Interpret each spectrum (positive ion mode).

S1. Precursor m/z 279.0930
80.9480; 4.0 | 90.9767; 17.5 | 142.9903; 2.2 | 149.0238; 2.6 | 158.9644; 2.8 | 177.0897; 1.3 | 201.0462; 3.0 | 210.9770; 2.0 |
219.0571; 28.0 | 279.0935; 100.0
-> Composition C18H16OP+; not identified further. Elutes at 37 s.

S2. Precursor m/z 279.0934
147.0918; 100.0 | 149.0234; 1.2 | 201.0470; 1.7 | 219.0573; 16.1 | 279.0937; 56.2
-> Composition C18H16OP+; not identified further. A better scan would help confirm this. Some main peaks are unassigned, so the spectrum may be mixed. Elutes at 197 s.

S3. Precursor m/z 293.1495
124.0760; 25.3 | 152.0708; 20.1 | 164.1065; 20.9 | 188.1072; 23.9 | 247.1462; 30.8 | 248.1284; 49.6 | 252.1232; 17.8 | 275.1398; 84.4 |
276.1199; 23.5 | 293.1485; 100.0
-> Likely formula C15H20N2O4 ([M+H]+, ion C15H21N2O4+). Estimated probability 0.72. Elutes at 260 s.
Possible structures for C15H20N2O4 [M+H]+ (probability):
Bripiodionen, CC(C)C1OC(=C2C(=O)C(CC(N)=O)N=C2O)C=CC1C, p=17%
Epiderstatin, CC1CC(C)C(O)=NC1=CC(=O)CC1CC(=O)N=C(O)C1, p=9%
none of these, p=74%
Peak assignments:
m/z 124.0760 C7H10NO+
m/z 152.0708 C8H10NO2+
m/z 164.1065 C10H14NO+
m/z 188.1072 C12H14NO+
m/z 248.1284 C14H18NO3+ loss of CH3NO
m/z 252.1232 C13H18NO4+ loss of C2H3N
m/z 275.1398 C15H19N2O3+ loss of H2O
m/z 293.1485 C15H21N2O4+ precursor

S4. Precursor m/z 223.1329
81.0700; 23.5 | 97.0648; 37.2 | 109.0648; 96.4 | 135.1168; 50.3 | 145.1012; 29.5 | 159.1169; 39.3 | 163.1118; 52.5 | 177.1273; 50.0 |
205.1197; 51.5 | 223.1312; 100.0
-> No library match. No confident formula. Mass differences fit CH2O2 to 177.1273, C2H4O2 to 163.1118, CH2O2 + H2O to 159.1169. Small ions: 163.1118 C11H15O+, 159.1169 C12H15+, 145.1012 C11H13+, 135.1168 C10H15+, 109.0648 C7H9O+, 97.0648 C6H9O+, 81.0700 C6H9+. Elutes at 261 s.

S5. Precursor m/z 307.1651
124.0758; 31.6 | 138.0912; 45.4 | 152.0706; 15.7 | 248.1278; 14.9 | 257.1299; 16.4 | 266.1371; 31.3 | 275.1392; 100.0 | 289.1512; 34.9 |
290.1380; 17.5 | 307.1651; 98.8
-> Ion formula probably C16H23N2O4+. A better scan would help confirm this. Estimated probability 0.80. Elutes at 266 s.
Peak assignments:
m/z 124.0758 C7H10NO+
m/z 138.0912 C8H12NO+
m/z 152.0706 C8H10NO2+
m/z 248.1278 C14H18NO3+ loss of C2H5NO
m/z 275.1392 C15H19N2O3+ loss of CH4O
m/z 290.1380 C16H20NO4+ loss of NH3
m/z 307.1651 C16H23N2O4+ precursor

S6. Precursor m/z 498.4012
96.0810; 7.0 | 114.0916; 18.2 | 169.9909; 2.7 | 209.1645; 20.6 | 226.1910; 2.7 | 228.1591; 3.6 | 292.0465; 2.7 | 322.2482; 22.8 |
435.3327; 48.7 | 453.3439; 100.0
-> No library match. No confident formula. Mass differences fit C2H7N to 453.3439. Small ions: 114.0916 C6H12NO+, 96.0810 C6H10N+. Elutes at 267 s.

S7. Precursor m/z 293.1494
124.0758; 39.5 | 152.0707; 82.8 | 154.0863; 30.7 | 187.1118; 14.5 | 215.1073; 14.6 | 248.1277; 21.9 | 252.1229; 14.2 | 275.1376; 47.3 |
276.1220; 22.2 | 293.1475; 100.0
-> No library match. No confident formula. Mass differences fit NH3 to 276.1220, CH3NO to 248.1277. Small ions: 154.0863 C8H12NO2+, 152.0707 C8H10NO2+, 124.0758 C7H10NO+. Elutes at 269 s.

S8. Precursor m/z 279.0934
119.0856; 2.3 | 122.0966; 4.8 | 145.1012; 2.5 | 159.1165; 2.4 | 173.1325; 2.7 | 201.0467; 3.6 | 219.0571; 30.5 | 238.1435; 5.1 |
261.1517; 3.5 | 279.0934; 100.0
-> Ion formula probably C18H16OP+. A better scan would help confirm this. Elutes at 271 s.

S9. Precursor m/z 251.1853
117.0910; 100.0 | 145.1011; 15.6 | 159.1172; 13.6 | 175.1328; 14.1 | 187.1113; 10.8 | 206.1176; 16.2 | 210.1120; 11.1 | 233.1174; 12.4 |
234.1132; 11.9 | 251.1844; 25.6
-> Likely formula C12H26O5 ([M+H]+, ion C12H27O5+). A better scan would help confirm this. Estimated probability 0.77. Elutes at 272 s.
Peak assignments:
m/z 117.0910 C6H13O2+
m/z 175.1328 C9H19O3+ loss of C3H8O2
m/z 251.1844 C12H27O5+ precursor

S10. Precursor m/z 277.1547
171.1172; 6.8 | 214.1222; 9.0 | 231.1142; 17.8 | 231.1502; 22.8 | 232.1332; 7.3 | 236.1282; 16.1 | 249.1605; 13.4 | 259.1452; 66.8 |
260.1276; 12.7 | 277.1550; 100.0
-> Likely formula C15H20N2O3 ([M+H]+, ion C15H21N2O3+). Estimated probability 0.83. Elutes at 273 s.
Peak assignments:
m/z 171.1172 C13H15+
m/z 214.1222 C14H16NO+ loss of CH5NO2
m/z 231.1502 C14H19N2O+ loss of CH2O2
m/z 232.1332 C14H18NO2+ loss of CH3NO
m/z 236.1282 C13H18NO3+ loss of C2H3N
m/z 249.1605 C14H21N2O2+ loss of CO
m/z 259.1452 C15H19N2O2+ loss of H2O
m/z 260.1276 C15H18NO3+ loss of NH3
m/z 277.1550 C15H21N2O3+ precursor

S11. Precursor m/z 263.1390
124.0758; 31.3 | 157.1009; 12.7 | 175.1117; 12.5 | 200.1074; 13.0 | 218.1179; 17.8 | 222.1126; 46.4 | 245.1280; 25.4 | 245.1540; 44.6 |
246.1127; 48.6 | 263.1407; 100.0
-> Composition C14H19N2O3+; not identified further. A better scan would help confirm this. Estimated probability 0.97. Elutes at 274 s.
Peak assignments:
m/z 124.0758 C7H10NO+
m/z 157.1009 C12H13+
m/z 175.1117 C12H15O+ loss of C2H4N2O2
m/z 200.1074 C13H14NO+ loss of CH5NO2
m/z 218.1179 C13H16NO2+ loss of CH3NO
m/z 222.1126 C12H16NO3+ loss of C2H3N
m/z 245.1280 C14H17N2O2+ loss of H2O
m/z 246.1127 C14H16NO3+ loss of NH3
m/z 263.1407 C14H19N2O3+ precursor

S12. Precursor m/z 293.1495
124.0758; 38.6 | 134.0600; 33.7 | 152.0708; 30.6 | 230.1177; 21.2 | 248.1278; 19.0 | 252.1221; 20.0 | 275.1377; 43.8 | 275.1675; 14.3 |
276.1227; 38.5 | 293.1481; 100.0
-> Composition C15H21N2O4+; not identified further. A better scan would help confirm this. Estimated probability 0.97. Elutes at 275 s.
Peak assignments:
m/z 124.0758 C7H10NO+
m/z 134.0600 C8H8NO+
m/z 152.0708 C8H10NO2+
m/z 230.1177 C14H16NO2+ loss of CH5NO2
m/z 248.1278 C14H18NO3+ loss of CH3NO
m/z 276.1227 C15H18NO4+ loss of NH3
m/z 293.1481 C15H21N2O4+ precursor

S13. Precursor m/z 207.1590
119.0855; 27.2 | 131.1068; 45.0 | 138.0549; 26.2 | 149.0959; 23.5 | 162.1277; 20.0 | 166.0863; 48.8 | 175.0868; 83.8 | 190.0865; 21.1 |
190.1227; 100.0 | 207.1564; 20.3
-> Ion formula probably C10H23O4+. This spectrum alone may not be enough to confirm it. Some main peaks are unassigned, so the spectrum may be mixed. Elutes at 279 s.

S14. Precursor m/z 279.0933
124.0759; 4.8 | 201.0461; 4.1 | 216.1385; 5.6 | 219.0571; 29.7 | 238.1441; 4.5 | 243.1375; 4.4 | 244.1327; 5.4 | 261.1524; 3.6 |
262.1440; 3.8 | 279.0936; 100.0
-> Ion formula probably C18H16OP+. A better scan would help confirm this. Elutes at 281 s.

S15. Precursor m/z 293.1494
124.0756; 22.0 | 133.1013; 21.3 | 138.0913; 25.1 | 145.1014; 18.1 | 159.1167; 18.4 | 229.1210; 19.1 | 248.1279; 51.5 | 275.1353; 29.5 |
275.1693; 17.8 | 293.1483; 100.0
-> Ion formula probably C15H21N2O4+. Estimated probability 0.69. Elutes at 288 s.
Possible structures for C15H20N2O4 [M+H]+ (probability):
Fusarochromanone, CC1(C)CC(=O)c2c(ccc(C(=O)CC(N)CO)c2N)O1, p=4%
Bripiodionen, CC(C)C1OC(=C2C(=O)C(CC(N)=O)N=C2O)C=CC1C, p=3%
Epiderstatin, CC1CC(C)C(O)=NC1=CC(=O)CC1CC(=O)N=C(O)C1, p=3%
none of these, p=90%
Peak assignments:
m/z 124.0756 C7H10NO+
m/z 133.1013 C10H13+
m/z 138.0913 C8H12NO+
m/z 145.1014 C11H13+
m/z 159.1167 C12H15+
m/z 248.1279 C14H18NO3+ loss of CH3NO
m/z 293.1483 C15H21N2O4+ precursor

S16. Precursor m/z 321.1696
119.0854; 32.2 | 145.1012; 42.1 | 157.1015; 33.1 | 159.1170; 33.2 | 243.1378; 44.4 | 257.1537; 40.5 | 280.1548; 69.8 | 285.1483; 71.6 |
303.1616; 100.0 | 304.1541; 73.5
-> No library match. No confident formula. Mass differences fit 2 H2O to 285.1483, CH2O2 + H2O to 257.1537, C6H10O5 to 159.1170. Small ions: 159.1170 C12H15+, 157.1015 C12H13+, 145.1012 C11H13+, 119.0854 C9H11+. Elutes at 290 s.

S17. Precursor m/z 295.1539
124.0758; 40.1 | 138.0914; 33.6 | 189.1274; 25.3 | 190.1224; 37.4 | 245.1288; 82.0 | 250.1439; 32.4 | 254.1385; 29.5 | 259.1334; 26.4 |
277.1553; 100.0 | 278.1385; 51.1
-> Likely formula C16H22O5 ([M+H]+, ion C16H23O5+). A better scan would help confirm this. Estimated probability 0.77. Elutes at 293 s.
Peak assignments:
m/z 189.1274 C13H17O+
m/z 259.1334 C16H19O3+ loss of 2 H2O

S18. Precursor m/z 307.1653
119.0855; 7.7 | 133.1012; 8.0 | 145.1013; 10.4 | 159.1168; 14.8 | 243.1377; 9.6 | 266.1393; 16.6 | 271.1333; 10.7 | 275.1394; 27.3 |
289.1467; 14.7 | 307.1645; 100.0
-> Ion formula probably C16H23N2O4+. A better scan would help confirm this. Estimated probability 0.86. Elutes at 299 s.
Peak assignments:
m/z 119.0855 C9H11+
m/z 133.1012 C10H13+
m/z 145.1013 C11H13+
m/z 159.1168 C12H15+
m/z 266.1393 C14H20NO4+ loss of C2H3N
m/z 275.1394 C15H19N2O3+ loss of CH4O
m/z 307.1645 C16H23N2O4+ precursor

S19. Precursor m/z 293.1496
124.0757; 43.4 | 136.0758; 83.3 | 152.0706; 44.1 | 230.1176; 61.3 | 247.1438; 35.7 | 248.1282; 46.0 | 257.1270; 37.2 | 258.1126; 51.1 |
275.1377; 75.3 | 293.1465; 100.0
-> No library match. No confident formula. Mass differences fit H2O + NH3 to 258.1126, CH3NO to 248.1282, CH2O2 to 247.1438. Small ions: 152.0706 C8H10NO2+, 136.0758 C8H10NO+, 124.0757 C7H10NO+. Elutes at 299 s.

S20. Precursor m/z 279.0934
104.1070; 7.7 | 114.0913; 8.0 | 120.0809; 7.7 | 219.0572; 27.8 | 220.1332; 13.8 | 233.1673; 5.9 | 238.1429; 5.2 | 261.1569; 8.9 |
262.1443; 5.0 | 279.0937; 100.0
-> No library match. No confident formula. Small ions: 120.0809 C8H10N+, 114.0913 C6H12NO+, 104.1070 C5H14NO+. Elutes at 299 s.

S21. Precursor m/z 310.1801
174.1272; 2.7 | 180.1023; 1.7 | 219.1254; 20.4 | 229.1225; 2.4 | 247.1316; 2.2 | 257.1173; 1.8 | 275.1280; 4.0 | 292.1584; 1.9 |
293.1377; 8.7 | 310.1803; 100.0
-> Ion formula probably C20H24NO2+. Estimated probability 0.79. Elutes at 304 s.
Peak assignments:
m/z 174.1272 C12H16N+
m/z 180.1023 C10H14NO2+
m/z 219.1254 C13H17NO2+•
m/z 229.1225 C15H17O2+ loss of C5H7N
m/z 310.1803 C20H24NO2+ precursor

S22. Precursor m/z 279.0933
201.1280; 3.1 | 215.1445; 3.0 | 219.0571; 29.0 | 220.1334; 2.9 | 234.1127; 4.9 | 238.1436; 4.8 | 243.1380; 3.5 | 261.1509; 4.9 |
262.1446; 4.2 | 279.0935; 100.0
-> Ion formula probably C18H16OP+. A better scan would help confirm this. Elutes at 310 s.

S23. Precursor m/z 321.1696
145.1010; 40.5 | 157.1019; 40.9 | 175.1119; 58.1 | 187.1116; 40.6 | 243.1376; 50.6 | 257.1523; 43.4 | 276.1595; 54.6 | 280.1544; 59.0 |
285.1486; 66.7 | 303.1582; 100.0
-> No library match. No confident formula. Mass differences fit H2O to 303.1582, 2 H2O to 285.1486, C6H10O4 to 175.1119. Small ions: 145.1010 C11H13+. Elutes at 315 s.

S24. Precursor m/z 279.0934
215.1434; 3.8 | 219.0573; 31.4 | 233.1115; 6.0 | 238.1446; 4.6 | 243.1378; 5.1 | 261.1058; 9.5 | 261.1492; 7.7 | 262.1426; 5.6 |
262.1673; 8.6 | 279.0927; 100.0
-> Ion formula probably C18H16OP+. A better scan would help confirm this. Elutes at 317 s.

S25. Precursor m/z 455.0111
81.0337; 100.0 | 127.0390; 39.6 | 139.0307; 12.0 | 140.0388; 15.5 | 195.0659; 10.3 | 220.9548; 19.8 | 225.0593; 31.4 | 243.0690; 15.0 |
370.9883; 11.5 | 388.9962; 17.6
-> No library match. No confident formula. Small ions: 127.0390 C6H7O3+, 81.0337 C5H5O+. Elutes at 337 s.

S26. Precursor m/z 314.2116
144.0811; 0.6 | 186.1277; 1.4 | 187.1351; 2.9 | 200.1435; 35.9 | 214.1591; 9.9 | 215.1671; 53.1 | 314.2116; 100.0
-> Composition C20H28NO2+; not identified further. A better scan would help confirm this. Estimated probability 0.92. Elutes at 374 s.
Peak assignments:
m/z 200.1435 C14H18N+
m/z 214.1591 C15H20N+
m/z 215.1671 C15H21N+•
m/z 314.2116 C20H28NO2+ precursor

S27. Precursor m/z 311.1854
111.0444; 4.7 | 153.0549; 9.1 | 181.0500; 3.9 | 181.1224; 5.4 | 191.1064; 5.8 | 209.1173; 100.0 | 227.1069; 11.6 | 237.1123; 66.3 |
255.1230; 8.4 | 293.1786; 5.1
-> Likely formula C17H26O5 ([M+H]+, ion C17H27O5+). Estimated probability 0.83. Elutes at 559 s.
Peak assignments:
m/z 111.0444 C6H7O2+
m/z 153.0549 C8H9O3+
m/z 181.1224 C11H17O2+
m/z 191.1064 C12H15O2+
m/z 209.1173 C12H17O3+
m/z 227.1069 C15H15O2+ loss of C2H12O3
m/z 237.1123 C13H17O4+ loss of C4H10O
m/z 255.1230 C13H19O5+ loss of C4H8

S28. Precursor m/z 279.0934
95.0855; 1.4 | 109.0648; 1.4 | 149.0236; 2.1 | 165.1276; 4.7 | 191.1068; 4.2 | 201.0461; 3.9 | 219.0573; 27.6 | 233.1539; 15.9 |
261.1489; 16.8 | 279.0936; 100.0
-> Likely formula C18H15OP ([M+H]+, ion C18H16OP+). Elutes at 599 s.

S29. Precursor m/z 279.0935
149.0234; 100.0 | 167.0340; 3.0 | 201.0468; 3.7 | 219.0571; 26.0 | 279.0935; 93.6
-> Ion formula probably C8H15N4O7+. Elutes at 610 s.

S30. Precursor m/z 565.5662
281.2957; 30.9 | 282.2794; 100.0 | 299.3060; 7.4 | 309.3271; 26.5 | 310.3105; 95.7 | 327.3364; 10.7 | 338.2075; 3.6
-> Likely N-[2-(hexadecanoylamino)ethyl]octadecanamide, CCCCCCCCCCCCCCCCCC(=O)NCCNC(=O)CCCCCCCCCCCCCCC or a close isomer (C36H72N2O2, [M+H]+). Class: Fatty Acyls. Estimated probability 0.73. Elutes at 684 s.
Possible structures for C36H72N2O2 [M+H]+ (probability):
N-[2-(hexadecanoylamino)ethyl]octadecanamide, CCCCCCCCCCCCCCCCCC(=O)NCCNC(=O)CCCCCCCCCCCCCCC, p=73%
none of these, p=27%
Peak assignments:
m/z 281.2957 C18H37N2+
m/z 282.2794 C18H36NO+
m/z 299.3060 C18H39N2O+
m/z 309.3271 C20H41N2+
m/z 310.3105 C20H40NO+
m/z 327.3364 C20H43N2O+

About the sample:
Source given for the study: environmental samples
Mass spectrometer: Q Exactive
Study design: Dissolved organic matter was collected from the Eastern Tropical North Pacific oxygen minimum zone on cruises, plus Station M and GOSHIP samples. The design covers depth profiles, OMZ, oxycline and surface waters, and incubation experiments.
Run details: extract: solid phase extraction (PPL), methanol; setting: oxycline; material: dissolved organic matter from seawater (PPL extract); method: C18 reverse phase, Q Exactive, positive ESI
Project: Lab ETNP 2017 and 2018
